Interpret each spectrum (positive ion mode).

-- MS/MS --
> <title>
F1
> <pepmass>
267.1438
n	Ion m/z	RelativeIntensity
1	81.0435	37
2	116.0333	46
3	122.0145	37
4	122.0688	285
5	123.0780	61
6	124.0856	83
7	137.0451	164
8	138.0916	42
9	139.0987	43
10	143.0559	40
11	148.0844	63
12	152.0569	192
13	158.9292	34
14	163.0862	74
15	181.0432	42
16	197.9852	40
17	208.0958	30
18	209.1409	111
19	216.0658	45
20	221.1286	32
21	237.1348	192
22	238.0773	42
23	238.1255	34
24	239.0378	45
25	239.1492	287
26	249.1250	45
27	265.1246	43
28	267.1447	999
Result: Best ion formula, uncertain: C11H23O7+. The call may need more than this one scan. Elutes at 0.6 min.

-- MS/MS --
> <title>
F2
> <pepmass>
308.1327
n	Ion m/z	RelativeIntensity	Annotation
1	80.0488	70	C5H6N+
2	86.0951	129
3	100.0387	83	C4H6NO2+
4	128.1071	159	C7H14NO+
5	155.0528	74
6	164.1078	257
7	165.9887	95
8	171.1222	98
9	174.1063	80
10	175.0434	77
11	178.1062	169	C7H16NO4+
12	189.0633	80
13	198.1094	74
14	210.1133	95	C11H16NO3+ (loss of CH6O5)
15	226.1054	150
16	227.1140	89
17	228.0344	98
18	234.0687	116
19	244.1160	999	C11H18NO5+ (loss of CH2O2 + H2O)
20	262.1277	634	C11H20NO6+ (loss of CH2O2)
21	264.8998	70
22	272.1094	270
23	273.1170	359
24	274.0540	77
25	274.1179	77
26	290.1230	435	C12H20NO7+ (loss of H2O)
27	304.8346	74
28	308.1332	821	C12H22NO8+ (precursor)
Result: Likely formula C12H21NO8 ([M+H]+, ion C12H22NO8+). Class: Carboxylic acids and derivatives. Elutes at 0.6 min.
Ranked candidates for C12H21NO8 [M+H]+: 0.10 CC(C)CC(NC(=O)C1OC(O)C(O)C(O)C1O)C(=O)O (in silico); 0.90 none of these

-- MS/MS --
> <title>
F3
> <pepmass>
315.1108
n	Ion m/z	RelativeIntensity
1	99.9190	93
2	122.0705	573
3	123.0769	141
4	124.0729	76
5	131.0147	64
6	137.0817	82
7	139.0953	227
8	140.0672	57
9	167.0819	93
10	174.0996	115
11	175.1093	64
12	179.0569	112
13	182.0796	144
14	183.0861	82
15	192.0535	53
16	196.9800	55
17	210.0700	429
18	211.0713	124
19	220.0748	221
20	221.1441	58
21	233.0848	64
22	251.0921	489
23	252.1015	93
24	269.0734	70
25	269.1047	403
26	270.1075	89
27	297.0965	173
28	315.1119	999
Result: Mass differences fit CH2O2 to 269.1047. Fragments with one fitting formula: 122.0705 C6H8N3+. Elutes at 0.6 min.

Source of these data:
Sample origin: Homo sapiens
MS platform: maXis
Study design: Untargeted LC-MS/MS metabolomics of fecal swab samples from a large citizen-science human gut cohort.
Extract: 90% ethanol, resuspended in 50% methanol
Clinical group: unhealthy (not otherwise specified)
Material: feces
Dataset: AmericanGut3K dataset
